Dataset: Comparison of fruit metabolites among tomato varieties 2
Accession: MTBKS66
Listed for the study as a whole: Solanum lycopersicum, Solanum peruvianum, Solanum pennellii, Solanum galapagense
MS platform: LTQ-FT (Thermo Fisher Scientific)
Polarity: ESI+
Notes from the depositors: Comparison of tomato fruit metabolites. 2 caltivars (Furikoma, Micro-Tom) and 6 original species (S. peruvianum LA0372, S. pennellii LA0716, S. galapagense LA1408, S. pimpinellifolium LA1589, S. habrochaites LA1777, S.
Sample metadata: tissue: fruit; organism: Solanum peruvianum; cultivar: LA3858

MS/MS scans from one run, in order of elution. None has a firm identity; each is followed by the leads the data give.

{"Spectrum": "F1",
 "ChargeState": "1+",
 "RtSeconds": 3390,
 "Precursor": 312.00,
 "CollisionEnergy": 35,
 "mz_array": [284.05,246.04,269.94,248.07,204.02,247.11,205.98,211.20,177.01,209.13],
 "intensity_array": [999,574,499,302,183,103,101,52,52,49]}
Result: Reads as inorganic or metal-containing ion. A better scan would help confirm this.

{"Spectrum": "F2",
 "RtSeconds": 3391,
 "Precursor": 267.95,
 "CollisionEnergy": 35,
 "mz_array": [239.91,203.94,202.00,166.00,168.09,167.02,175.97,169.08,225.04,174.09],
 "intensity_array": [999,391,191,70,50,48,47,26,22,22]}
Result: Reads as inorganic or metal-containing ion.

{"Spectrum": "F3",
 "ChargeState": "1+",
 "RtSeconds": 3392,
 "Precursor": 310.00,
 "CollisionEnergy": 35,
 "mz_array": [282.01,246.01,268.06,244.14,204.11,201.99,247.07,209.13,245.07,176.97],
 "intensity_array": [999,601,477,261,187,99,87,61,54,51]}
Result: Reads as inorganic or metal-containing ion. A better scan would help confirm this.

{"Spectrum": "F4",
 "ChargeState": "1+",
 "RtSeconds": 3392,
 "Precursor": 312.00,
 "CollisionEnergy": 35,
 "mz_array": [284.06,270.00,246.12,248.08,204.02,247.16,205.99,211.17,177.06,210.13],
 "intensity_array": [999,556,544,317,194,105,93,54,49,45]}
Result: Reads as inorganic or metal-containing ion. A better scan would help confirm this.

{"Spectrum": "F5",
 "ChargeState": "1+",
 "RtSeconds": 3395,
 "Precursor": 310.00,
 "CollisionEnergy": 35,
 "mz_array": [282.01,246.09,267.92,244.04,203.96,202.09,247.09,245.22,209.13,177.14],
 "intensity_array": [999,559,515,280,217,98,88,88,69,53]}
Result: Reads as inorganic or metal-containing ion. A better scan would help confirm this.

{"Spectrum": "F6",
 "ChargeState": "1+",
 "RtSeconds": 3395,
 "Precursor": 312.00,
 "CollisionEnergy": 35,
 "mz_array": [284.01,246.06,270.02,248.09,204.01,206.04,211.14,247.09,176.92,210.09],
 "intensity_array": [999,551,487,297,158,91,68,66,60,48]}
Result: Reads as inorganic or metal-containing ion. A better scan would help confirm this.

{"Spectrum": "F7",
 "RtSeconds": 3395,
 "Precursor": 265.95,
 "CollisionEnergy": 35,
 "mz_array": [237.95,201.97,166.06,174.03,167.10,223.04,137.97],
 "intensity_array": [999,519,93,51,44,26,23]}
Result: Reads as inorganic or metal-containing ion. A better scan would help confirm this.

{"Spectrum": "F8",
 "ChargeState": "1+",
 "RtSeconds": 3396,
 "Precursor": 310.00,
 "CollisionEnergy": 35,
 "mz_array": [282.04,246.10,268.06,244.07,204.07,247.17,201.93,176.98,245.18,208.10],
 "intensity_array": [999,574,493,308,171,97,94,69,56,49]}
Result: Reads as inorganic or metal-containing ion. A better scan would help confirm this.

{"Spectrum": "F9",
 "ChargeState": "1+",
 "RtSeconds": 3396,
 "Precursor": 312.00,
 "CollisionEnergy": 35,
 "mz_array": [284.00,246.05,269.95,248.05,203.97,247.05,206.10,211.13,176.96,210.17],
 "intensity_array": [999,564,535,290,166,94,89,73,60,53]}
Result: Reads as inorganic or metal-containing ion. A better scan would help confirm this.

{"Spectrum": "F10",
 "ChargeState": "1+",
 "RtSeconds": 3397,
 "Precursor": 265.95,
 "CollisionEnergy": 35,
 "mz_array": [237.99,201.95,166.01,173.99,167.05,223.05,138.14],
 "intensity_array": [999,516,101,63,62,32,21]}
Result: Reads as inorganic or metal-containing ion. A better scan would help confirm this.

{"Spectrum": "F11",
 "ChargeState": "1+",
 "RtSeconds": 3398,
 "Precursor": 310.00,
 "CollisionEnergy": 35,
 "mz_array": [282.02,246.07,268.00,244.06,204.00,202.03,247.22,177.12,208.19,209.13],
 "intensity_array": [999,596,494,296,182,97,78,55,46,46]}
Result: Reads as inorganic or metal-containing ion. A better scan would help confirm this.

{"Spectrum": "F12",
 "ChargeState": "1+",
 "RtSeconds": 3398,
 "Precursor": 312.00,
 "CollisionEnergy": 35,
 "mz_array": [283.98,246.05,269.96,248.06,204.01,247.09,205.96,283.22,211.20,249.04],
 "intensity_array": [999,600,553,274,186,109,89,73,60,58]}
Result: Reads as inorganic or metal-containing ion. A better scan would help confirm this.

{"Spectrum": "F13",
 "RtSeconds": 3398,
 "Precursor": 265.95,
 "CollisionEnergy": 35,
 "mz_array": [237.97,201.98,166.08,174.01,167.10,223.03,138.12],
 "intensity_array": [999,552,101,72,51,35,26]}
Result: Reads as inorganic or metal-containing ion. A better scan would help confirm this.

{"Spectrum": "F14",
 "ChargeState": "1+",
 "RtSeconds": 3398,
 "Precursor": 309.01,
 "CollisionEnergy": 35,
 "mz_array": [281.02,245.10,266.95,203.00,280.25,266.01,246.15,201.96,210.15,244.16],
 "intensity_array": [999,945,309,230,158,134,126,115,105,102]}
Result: Reads as siloxane background ion. A better scan would help confirm this.

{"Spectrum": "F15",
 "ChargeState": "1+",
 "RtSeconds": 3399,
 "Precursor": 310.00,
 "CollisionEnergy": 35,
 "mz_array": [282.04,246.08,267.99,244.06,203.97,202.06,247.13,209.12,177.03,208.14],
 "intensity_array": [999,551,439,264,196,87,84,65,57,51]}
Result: Reads as inorganic or metal-containing ion. A better scan would help confirm this.
